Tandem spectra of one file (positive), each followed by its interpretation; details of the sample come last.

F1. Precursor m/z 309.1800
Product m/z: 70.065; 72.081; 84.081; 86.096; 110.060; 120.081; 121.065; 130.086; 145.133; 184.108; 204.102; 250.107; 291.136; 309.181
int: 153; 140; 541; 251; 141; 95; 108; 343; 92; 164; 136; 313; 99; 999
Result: Best ion formula, uncertain: C16H25N2O4+. This scan alone may not settle the call. Confidence 0.65. tR 1.4 min.
Peak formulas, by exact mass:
70.065: C4H8N+
72.081: C4H10N+
84.081: C5H10N+
86.096: C5H12N+
110.060: C6H8NO+
120.081: C8H10N+
121.065: C8H9O+
130.086: C6H12NO2+
145.133: C7H17N2O+
204.102: C12H14NO2+
250.107: C13H16NO4+ loss of C3H9N
309.181: C16H25N2O4+ (precursor)

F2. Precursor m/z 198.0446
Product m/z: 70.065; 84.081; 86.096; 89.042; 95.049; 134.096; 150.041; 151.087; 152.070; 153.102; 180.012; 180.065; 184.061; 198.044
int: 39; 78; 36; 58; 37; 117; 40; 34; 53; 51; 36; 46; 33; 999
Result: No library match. No confident formula. Losses from the precursor: CH4S to 150.041. Fragments with one fitting formula: 70.065 C4H8N+. Possible markers: 70.065 (proline immonium). tR 1.4 min.

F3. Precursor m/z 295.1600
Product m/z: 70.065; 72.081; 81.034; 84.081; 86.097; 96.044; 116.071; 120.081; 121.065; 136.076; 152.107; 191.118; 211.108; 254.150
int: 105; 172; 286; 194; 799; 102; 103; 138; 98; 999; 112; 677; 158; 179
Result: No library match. No confident formula. Fragments with one fitting formula: 152.107 C9H14NO+, 120.081 C8H10N+, 116.071 C5H10NO2+, 86.097 C5H12N+, 84.081 C5H10N+, 72.081 C4H10N+, 70.065 C4H8N+. Possible markers: 86.097 (leucine or isoleucine immonium), 84.081 (lysine or pipecolate immonium). tR 1.5 min.

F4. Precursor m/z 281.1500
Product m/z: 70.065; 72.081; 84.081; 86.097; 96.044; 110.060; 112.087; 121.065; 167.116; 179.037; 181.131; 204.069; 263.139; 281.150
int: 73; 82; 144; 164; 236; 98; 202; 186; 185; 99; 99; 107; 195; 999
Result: Likely formula C14H20N2O4 ([M+H]+, ion C14H21N2O4+). This scan alone may not settle the call. Confidence 0.72. tR 1.5 min.
Peak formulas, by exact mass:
70.065: C4H8N+
72.081: C4H10N+
84.081: C5H10N+
86.097: C5H12N+
96.044: C5H6NO+
110.060: C6H8NO+
121.065: C8H9O+
263.139: C14H19N2O3+ loss of H2O
281.150: C14H21N2O4+ (precursor)

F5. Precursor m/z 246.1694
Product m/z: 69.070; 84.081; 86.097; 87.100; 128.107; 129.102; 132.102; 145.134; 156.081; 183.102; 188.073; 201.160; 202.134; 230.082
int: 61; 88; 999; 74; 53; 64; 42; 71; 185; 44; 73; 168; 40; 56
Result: Best ion formula, uncertain: C12H24NO4+. Confidence 0.81. tR 1.5 min.
Peak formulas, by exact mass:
69.070: C5H9+
84.081: C5H10N+
86.097: C5H12N+
128.107: C7H14NO+
132.102: C6H14NO2+
183.102: C10H15O3+ loss of C2H9NO

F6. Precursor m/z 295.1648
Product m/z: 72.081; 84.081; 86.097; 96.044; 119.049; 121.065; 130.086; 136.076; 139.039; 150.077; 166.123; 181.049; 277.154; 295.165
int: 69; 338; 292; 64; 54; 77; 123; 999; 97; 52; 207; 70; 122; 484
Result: Likely H-Tyr-Ile-OH, CCC(C)C(NC(=O)C(N)Cc1ccc(O)cc1)C(=O)O or a close isomer (C15H22N2O4, [M+H]+). Likely class: Carboxylic acids and derivatives. Confidence 0.89. tR 1.7 min.
Peak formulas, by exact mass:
72.081: C4H10N+
84.081: C5H10N+
86.097: C5H12N+
96.044: C5H6NO+
119.049: C8H7O+
121.065: C8H9O+
130.086: C6H12NO2+
136.076: C8H10NO+
139.039: C7H7O3+
166.123: C10H16NO+
181.049: C9H9O4+
277.154: C15H21N2O3+ loss of H2O
295.165: C15H23N2O4+ (precursor)
Chance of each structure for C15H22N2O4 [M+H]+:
15% H-Tyr-Ile-OH, CCC(C)C(NC(=O)C(N)Cc1ccc(O)cc1)C(=O)O
9% H-Tyr-Leu-OH, CC(C)CC(NC(=O)C(N)Cc1ccc(O)cc1)C(=O)O
76% other

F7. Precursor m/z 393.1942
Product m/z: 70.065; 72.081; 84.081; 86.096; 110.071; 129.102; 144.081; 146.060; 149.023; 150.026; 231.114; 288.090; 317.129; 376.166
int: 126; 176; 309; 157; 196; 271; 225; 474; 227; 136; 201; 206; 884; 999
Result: Best ion formula, uncertain: C22H25N4O3+. Confidence 0.74. tR 1.5 min.
Peak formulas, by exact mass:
70.065: C4H8N+
72.081: C4H10N+
84.081: C5H10N+
86.096: C5H12N+
110.071: C5H8N3+
129.102: C6H13N2O+
144.081: C10H10N+
146.060: C9H8NO+
149.023: C8H5O3+
231.114: C13H15N2O2+
288.090: C18H12N2O2+•
317.129: C20H17N2O2+ loss of C2H8N2O
376.166: C22H22N3O3+ loss of NH3
Chance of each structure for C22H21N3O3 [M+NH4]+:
17% COc1ccc2[nH]c(C=C3C(=O)Nc4ccccc43)c(CCNC(C)=O)c2c1 (in silico)
83% other

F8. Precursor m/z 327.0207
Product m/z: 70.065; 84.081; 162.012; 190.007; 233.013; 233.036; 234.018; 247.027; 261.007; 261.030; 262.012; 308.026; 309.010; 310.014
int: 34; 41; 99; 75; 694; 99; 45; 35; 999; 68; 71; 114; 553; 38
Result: [M+H]+ of C11H10N4O4S2; best candidate, uncertain: Hirudonucleodisulfide b, CSc1c(C(O)CO)sc2nc3[nH]c(=O)[nH]c(=O)c3nc12. Likely class: Pteridines and derivatives. Confidence 0.67. tR 1.5 min.
Peak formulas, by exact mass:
162.012: C7H4N3S+
233.013: C9H5N4O2S+ loss of C2H6O2S
309.010: C11H9N4O3S2+ loss of H2O
Chance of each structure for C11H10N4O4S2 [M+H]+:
67% Hirudonucleodisulfide b, CSc1c(C(O)CO)sc2nc3[nH]c(=O)[nH]c(=O)c3nc12
33% other

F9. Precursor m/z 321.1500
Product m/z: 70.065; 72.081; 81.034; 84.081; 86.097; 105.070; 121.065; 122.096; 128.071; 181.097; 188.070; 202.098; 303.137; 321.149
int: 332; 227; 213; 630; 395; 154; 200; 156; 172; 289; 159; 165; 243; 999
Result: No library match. No confident formula. Fragments with one fitting formula: 105.070 C8H9+, 86.097 C5H12N+, 84.081 C5H10N+, 72.081 C4H10N+, 70.065 C4H8N+. Possible markers: 86.097 (leucine or isoleucine immonium), 84.081 (lysine or pipecolate immonium), 70.065 (proline immonium). tR 1.5 min.

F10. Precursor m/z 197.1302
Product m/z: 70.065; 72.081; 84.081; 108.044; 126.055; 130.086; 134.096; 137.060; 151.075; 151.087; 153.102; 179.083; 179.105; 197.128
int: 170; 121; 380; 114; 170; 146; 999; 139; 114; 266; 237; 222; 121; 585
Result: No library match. No confident formula. Fragments with one fitting formula: 134.096 C9H12N+, 84.081 C5H10N+, 72.081 C4H10N+, 70.065 C4H8N+. Possible markers: 84.081 (lysine or pipecolate immonium), 70.065 (proline immonium). tR 1.5 min.

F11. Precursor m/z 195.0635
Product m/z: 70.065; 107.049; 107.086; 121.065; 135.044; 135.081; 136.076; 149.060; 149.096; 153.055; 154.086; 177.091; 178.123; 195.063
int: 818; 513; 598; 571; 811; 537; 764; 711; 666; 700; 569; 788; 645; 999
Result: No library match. No confident formula. Fragments with one fitting formula: 107.086 C8H11+. tR 1.4 min.

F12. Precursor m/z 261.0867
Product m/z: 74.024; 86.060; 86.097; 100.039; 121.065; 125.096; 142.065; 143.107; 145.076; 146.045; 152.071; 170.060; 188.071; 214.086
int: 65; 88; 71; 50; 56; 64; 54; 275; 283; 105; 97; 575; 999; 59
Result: [M+H]+ of C13H12N2O4; best candidate, uncertain: O=C(O)C1Cc2c([nH]c3ccccc23)C(C(=O)O)N1. Confidence 0.69. tR 1.7 min.
Peak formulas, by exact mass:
74.024: C2H4NO2+
86.060: C4H8NO+
100.039: C4H6NO2+
121.065: C8H9O+
142.065: C10H8N+
145.076: C9H9N2+
146.045: C5H8NO4+
152.071: C8H10NO2+
170.060: C11H8NO+ loss of C2H5NO3
188.071: C11H10NO2+ loss of C2H3NO2
Chance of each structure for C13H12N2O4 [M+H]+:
69% O=C(O)C1Cc2c([nH]c3ccccc23)C(C(=O)O)N1
31% other

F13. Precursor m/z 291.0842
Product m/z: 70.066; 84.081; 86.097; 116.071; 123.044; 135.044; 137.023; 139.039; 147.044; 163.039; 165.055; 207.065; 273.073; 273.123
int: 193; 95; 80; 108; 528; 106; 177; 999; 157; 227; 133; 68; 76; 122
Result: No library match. No confident formula. Fragments with one fitting formula: 116.071 C5H10NO2+, 86.097 C5H12N+, 84.081 C5H10N+, 70.066 C4H8N+. Possible markers: 70.066 (proline immonium). tR 1.5 min.

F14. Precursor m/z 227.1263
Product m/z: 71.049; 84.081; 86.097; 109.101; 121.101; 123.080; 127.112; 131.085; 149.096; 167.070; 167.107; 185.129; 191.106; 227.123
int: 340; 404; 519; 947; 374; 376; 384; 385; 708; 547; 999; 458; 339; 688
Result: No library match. No confident formula. Losses from the precursor: 2 H2O to 191.106. Fragments with one fitting formula: 109.101 C8H13+, 86.097 C5H12N+, 84.081 C5H10N+, 71.049 C4H7O+. Possible markers: 86.097 (leucine or isoleucine immonium), 84.081 (lysine or pipecolate immonium). tR 1.7 min.

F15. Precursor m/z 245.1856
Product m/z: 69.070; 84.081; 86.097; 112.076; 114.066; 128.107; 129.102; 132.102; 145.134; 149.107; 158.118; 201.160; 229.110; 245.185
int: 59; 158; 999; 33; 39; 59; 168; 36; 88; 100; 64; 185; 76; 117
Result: Tentatively Leucylleucine, CC(C)CC(N)C(=O)NC(CC(C)C)C(=O)O or a related isomer (C12H24N2O3, [M+H]+). Likely class: Carboxylic acids and derivatives. Confidence 0.63. tR 1.4 min.
Peak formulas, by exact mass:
69.070: C5H9+
84.081: C5H10N+
86.097: C5H12N+
128.107: C7H14NO+
129.102: C6H13N2O+
145.134: C7H17N2O+
149.107: C9H13N2+ loss of C3H12O3
158.118: C8H16NO2+ loss of C4H9NO
201.160: C10H21N2O2+ loss of C2H4O
245.185: C12H25N2O3+ (precursor)
Chance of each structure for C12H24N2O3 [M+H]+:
11% Leucylleucine, CC(C)CC(N)C(=O)NC(CC(C)C)C(=O)O
6% Isoleucylisoleucine, CCC(C)C(N)C(=O)NC(C(=O)O)C(C)CC
6% H-Leu-Ile-OH, CCC(C)C(NC(=O)C(N)CC(C)C)C(=O)O
3% H-Ile-Leu-OH, CCC(C)C(N)C(=O)NC(CC(C)C)C(=O)O
74% other

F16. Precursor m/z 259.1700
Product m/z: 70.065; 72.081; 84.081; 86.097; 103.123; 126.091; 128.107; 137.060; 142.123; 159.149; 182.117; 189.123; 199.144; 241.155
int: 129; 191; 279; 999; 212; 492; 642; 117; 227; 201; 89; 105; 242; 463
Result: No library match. No confident formula. Fragments with one fitting formula: 103.123 C5H15N2+, 86.097 C5H12N+, 84.081 C5H10N+, 72.081 C4H10N+, 70.065 C4H8N+. Possible markers: 84.081 (lysine or pipecolate immonium). tR 1.5 min.

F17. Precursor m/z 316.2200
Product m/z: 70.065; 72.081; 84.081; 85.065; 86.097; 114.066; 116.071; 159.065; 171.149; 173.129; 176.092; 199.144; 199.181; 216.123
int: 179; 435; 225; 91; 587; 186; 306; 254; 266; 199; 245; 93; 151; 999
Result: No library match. No confident formula. Fragments with one fitting formula: 116.071 C5H10NO2+, 86.097 C5H12N+, 84.081 C5H10N+, 72.081 C4H10N+, 70.065 C4H8N+. Possible markers: 86.097 (leucine or isoleucine immonium), 84.081 (lysine or pipecolate immonium), 70.065 (proline immonium). tR 1.5 min.

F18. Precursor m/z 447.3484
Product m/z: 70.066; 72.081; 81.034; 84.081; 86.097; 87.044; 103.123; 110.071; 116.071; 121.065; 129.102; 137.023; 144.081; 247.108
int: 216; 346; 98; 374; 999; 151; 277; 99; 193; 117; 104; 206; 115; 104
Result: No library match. No confident formula. Fragments with one fitting formula: 144.081 C10H10N+, 116.071 C5H10NO2+, 103.123 C5H15N2+, 87.044 C4H7O2+, 86.097 C5H12N+, 84.081 C5H10N+, 81.034 C5H5O+, 72.081 C4H10N+, 70.066 C4H8N+. Possible markers: 86.097 (leucine or isoleucine immonium), 84.081 (lysine or pipecolate immonium), 70.066 (proline immonium). tR 1.6 min.

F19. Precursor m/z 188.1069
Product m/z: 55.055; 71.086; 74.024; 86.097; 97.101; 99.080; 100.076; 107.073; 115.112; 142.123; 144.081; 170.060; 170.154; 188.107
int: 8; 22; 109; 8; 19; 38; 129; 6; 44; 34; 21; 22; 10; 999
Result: Best ion formula, uncertain: C12H14NO+. This scan alone may not settle the call. tR 1.6 min.

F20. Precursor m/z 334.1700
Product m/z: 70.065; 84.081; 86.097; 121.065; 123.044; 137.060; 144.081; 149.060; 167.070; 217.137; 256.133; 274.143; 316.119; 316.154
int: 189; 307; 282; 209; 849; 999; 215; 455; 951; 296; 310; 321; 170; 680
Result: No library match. No confident formula. Fragments with one fitting formula: 144.081 C10H10N+, 86.097 C5H12N+, 84.081 C5H10N+, 70.065 C4H8N+. Possible markers: 86.097 (leucine or isoleucine immonium), 84.081 (lysine or pipecolate immonium), 70.065 (proline immonium). tR 1.5 min.

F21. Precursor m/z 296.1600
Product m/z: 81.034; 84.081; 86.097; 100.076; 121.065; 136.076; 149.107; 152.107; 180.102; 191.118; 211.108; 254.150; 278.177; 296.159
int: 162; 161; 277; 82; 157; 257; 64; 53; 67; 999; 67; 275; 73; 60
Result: Best ion formula, uncertain: C14H22N3O4+. Confidence 0.66. tR 1.4 min.
Peak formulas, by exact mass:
81.034: C5H5O+
84.081: C5H10N+
86.097: C5H12N+
100.076: C5H10NO+
121.065: C8H9O+
136.076: C8H10NO+
149.107: C9H13N2+
152.107: C9H14NO+
180.102: C10H14NO2+
191.118: C11H15N2O+
211.108: C10H15N2O3+ loss of C4H7NO
254.150: C12H20N3O3+ loss of C2H2O
296.159: C14H22N3O4+ (precursor)
Chance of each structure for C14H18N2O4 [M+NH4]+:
15% 2-(2-acetamidopropanoylamino)-3-phenylpropanoic acid, CC(=O)NC(C)C(=O)NC(Cc1ccccc1)C(=O)O
85% other

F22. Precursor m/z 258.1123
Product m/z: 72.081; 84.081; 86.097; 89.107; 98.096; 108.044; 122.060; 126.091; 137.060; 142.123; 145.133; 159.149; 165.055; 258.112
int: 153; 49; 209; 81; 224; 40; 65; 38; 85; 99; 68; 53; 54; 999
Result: Best ion formula, uncertain: C15H16NO3+. tR 1.5 min.

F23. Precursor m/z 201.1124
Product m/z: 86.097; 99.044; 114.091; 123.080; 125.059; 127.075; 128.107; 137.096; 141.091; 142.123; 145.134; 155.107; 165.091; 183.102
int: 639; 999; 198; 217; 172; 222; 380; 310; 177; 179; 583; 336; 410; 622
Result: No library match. No confident formula. Losses from the precursor: H2O to 183.102, 2 H2O to 165.091, CH2O2 to 155.107, CH2O2 + H2O to 137.096. tR 1.6 min.

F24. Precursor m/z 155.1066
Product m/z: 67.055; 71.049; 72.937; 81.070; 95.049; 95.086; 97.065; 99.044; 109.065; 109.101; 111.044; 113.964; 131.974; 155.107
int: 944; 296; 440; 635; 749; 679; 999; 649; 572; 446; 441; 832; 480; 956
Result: Likely formula C9H14O2 ([M+H]+, ion C9H15O2+). Confidence 0.89. tR 1.4 min.
Peak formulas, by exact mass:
67.055: C5H7+ loss of C4H8O2
71.049: C4H7O+ loss of C5H8O
81.070: C6H9+ loss of C3H6O2
95.049: C6H7O+ loss of C3H8O
95.086: C7H11+ loss of C2H4O2
97.065: C6H9O+ loss of C3H6O
99.044: C5H7O2+ loss of C4H8
109.065: C7H9O+ loss of C2H6O
109.101: C8H13+ loss of CH2O2
111.044: C6H7O2+ loss of C3H8
155.107: C9H15O2+ (precursor)

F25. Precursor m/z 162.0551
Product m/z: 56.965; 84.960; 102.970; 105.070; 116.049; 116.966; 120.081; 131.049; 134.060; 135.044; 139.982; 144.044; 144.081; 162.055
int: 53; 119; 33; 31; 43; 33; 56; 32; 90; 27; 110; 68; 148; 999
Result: Best ion formula, uncertain: C9H8NO2+. tR 1.6 min.

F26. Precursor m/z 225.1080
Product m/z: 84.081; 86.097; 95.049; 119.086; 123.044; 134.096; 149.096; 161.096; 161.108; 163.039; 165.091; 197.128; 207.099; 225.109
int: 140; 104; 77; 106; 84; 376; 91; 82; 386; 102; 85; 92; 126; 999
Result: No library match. No confident formula. tR 1.5 min.

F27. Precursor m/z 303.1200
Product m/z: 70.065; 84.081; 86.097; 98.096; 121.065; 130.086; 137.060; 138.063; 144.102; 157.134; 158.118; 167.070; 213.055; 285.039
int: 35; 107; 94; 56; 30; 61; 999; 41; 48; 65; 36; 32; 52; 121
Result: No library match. No confident formula. Fragments with one fitting formula: 98.096 C6H12N+, 86.097 C5H12N+, 84.081 C5H10N+. tR 1.6 min.

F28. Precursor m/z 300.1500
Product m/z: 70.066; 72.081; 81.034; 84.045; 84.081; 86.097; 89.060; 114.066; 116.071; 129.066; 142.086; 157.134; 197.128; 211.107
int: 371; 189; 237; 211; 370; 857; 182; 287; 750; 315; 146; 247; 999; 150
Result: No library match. Formula candidates: C12H22N5O2S+, score 0.22. Fragments with one fitting formula: 129.066 C5H9N2O2+, 89.060 C4H9O2+, 86.097 C5H12N+, 84.081 C5H10N+, 84.045 C4H6NO+, 81.034 C5H5O+, 72.081 C4H10N+, 70.066 C4H8N+. Possible markers: 89.060 (polyethylene glycol unit), 86.097 (leucine or isoleucine immonium), 84.081 (lysine or pipecolate immonium). tR 1.4 min.

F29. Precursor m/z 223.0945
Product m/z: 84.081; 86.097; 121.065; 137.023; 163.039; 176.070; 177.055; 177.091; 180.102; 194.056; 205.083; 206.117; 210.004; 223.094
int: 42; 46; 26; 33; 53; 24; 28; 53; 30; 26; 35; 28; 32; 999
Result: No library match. No confident formula. Fragments with one fitting formula: 86.097 C5H12N+, 84.081 C5H10N+. Possible markers: 86.097 (leucine or isoleucine immonium), 84.081 (lysine or pipecolate immonium). tR 1.5 min.

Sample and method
Source: Homo sapiens
MS platform: Q Exactive
Run details: clinical group: healthy; method: C18 positive ESI, Q Exactive; material: feces; extract: ethanol-water (9:1)
Dataset: Amerindians UrbanizationGradient
